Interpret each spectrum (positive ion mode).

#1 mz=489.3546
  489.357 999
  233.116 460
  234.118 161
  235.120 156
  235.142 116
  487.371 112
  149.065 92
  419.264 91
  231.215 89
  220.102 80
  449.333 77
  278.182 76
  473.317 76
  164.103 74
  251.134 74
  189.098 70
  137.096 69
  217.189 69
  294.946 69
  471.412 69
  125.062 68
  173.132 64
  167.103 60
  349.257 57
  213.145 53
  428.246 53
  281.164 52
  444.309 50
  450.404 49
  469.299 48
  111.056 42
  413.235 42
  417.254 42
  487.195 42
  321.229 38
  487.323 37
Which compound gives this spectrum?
Best ion formula, uncertain: C30H49O5+. A better scan would help confirm this. It comes off at 8.5 min.

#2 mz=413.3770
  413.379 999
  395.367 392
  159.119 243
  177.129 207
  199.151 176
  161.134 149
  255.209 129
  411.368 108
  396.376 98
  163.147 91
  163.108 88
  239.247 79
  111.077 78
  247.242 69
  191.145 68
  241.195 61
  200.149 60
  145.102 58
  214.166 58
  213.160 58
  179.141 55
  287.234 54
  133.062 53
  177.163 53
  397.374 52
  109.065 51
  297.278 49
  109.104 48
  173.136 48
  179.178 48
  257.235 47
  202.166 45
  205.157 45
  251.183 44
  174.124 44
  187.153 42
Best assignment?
Composition C29H49O+; not identified further. It comes off at 8.5 min.

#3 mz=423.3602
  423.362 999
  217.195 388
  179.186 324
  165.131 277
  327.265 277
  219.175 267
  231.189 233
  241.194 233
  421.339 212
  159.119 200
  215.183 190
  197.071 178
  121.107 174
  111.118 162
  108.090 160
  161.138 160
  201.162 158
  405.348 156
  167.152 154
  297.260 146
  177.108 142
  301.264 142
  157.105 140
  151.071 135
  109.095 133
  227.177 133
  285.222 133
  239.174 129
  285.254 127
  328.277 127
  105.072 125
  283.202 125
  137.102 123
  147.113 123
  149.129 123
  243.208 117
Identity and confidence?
Best ion formula, uncertain: C30H47O+. Some main peaks are unassigned, so the spectrum may be mixed. It comes off at 8.5 min.

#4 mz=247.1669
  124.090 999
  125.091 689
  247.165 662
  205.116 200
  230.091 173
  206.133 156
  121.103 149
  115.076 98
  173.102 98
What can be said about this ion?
Composition C12H19N6+; not identified further. A better scan would help confirm this. Some main peaks are unassigned, so the spectrum may be mixed. It comes off at 8.5 min.

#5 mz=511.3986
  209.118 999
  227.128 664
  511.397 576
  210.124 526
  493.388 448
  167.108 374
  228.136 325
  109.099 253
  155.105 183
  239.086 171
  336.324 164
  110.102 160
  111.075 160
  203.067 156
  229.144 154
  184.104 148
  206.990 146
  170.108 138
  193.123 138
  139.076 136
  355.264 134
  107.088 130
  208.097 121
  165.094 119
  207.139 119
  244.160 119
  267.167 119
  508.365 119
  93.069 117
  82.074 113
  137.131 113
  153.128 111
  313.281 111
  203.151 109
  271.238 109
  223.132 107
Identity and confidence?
Losses from the precursor: H2O to 493.388. Low-mass fragments fit 167.108 C10H15O2+. It comes off at 8.6 min.

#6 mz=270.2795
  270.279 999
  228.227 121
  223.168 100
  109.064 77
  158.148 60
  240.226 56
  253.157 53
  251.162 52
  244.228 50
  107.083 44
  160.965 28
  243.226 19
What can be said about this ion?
Best ion formula, uncertain: C17H36NO+. A better scan would help confirm this. It comes off at 8.6 min.

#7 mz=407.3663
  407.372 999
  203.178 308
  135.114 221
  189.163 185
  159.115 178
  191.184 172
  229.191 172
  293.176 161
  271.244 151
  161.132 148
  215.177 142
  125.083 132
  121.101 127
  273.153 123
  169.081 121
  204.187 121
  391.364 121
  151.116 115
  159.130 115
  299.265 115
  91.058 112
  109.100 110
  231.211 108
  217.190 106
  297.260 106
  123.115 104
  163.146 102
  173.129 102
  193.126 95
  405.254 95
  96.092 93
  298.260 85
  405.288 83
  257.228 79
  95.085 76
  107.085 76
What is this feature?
Low-mass fragments fit 161.132 C12H17+, 121.101 C9H13+. It comes off at 8.7 min.

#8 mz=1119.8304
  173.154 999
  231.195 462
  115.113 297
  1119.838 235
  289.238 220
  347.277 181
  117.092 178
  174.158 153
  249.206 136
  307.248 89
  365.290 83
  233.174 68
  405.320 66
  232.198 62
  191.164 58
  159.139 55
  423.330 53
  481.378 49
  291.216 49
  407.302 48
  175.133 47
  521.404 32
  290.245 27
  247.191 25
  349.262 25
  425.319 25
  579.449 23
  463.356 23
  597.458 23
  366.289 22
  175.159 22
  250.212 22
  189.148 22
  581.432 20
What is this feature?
Low-mass fragments fit 117.092 C6H13O2+, 115.113 C7H15O+. It comes off at 8.7 min.

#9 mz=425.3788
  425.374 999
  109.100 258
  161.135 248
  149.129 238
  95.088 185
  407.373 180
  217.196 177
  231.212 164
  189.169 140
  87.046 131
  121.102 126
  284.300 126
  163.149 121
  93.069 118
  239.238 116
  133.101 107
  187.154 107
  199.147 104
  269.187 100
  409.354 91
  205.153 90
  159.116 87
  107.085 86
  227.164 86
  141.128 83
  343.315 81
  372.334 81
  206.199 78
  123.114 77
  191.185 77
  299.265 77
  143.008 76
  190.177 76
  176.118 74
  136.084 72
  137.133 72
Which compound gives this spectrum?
Composition C30H49O+; not identified further. It comes off at 8.7 min.

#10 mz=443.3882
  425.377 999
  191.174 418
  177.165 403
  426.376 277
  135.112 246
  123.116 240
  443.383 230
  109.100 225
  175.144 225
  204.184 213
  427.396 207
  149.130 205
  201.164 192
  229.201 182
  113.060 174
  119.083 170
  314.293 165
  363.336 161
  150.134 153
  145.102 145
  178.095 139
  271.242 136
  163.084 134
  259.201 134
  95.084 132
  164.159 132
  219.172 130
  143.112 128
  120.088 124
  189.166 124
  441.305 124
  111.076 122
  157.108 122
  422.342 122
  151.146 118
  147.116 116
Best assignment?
Composition C30H51O2+; not identified further. Some main peaks are unassigned, so the spectrum may be mixed. It comes off at 8.7 min.

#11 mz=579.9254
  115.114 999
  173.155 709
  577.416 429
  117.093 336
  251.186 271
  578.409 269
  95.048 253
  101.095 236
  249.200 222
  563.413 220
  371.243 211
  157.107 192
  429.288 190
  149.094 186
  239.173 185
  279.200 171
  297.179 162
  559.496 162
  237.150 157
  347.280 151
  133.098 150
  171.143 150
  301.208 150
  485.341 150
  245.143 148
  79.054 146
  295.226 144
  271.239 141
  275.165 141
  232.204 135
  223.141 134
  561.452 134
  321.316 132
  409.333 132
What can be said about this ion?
Low-mass fragments fit 173.155 C10H21O2+, 79.054 C6H7+. It comes off at 8.8 min.

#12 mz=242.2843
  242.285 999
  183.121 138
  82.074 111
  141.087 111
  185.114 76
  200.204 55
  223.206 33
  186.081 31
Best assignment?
Best ion formula, uncertain: C16H36N+. It comes off at 8.8 min.

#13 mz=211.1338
  211.134 999 = C12H19O3+ (precursor)
  193.123 619 = C12H17O2+
  101.059 285 = C5H9O2+
  99.045 248 = C5H7O2+
  175.113 192
  113.061 179
  129.056 107
  131.067 77
  165.127 60 = C11H17O+
  147.122 49
  105.036 44
  85.063 40 = C5H9O+
  133.106 38
  125.053 34
  83.091 30
  152.054 29
  134.102 27
  194.130 26
What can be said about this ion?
Composition C12H19O3+; not identified further. A better scan would help confirm this. Estimated probability 0.96. It comes off at 8.8 min.

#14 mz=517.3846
  517.388 999 = C30H54NaO5+ (precursor)
  233.116 572
  262.184 124
  515.371 97
  235.137 96
  515.347 95
  105.070 82 = C8H9+
  234.119 81
  259.130 78 = C14H20NaO3+
  261.149 67 = C16H21O3+
  175.151 61
  95.085 49 = C7H11+
  209.111 45
  251.135 43
  149.058 43 = C7H10NaO2+
  157.101 42 = C12H13+
  241.098 42
  150.132 40
  501.419 38
  145.104 36
  243.182 35
  199.153 34
  149.090 34
  207.103 34
  177.117 32
  497.360 32
  311.278 31
  415.332 30
  251.196 27 = C14H28NaO2+
  369.224 27
  260.164 26
  190.098 25
  127.078 25
  179.062 25
  191.141 25 = C11H20NaO+
  213.135 25
Annotation?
C30H54NaO5+; most likely C30H54O5 as [M+Na]+. No structure assigned. A better scan would help confirm this. Estimated probability 0.82. It comes off at 8.8 min.

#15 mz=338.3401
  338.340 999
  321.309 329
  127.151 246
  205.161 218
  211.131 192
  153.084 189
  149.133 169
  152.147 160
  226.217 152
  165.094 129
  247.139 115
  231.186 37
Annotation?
Composition C22H44NO+; not identified further. A better scan would help confirm this. It comes off at 8.9 min.

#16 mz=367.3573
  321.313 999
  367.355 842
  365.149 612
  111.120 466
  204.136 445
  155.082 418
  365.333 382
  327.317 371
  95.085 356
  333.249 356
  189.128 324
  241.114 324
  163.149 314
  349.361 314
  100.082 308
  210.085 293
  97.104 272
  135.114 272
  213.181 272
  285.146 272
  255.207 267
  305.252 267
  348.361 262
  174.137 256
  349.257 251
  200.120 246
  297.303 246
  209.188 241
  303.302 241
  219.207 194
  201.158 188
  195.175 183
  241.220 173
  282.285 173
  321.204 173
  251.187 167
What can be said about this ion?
Best ion formula, uncertain: C24H47O2+. Some main peaks are unassigned, so the spectrum may be mixed. It comes off at 9.0 min.

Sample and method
Sample origin: Homo sapiens
Acquired on: maXis
Preparation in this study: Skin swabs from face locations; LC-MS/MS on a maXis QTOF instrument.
Material: facial skin swab
Treatment: Colgate facial cleanser
Time: day 14, 24 hours after use
Study: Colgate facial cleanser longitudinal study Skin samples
Keywords: Facial cleanser, skin, temporal
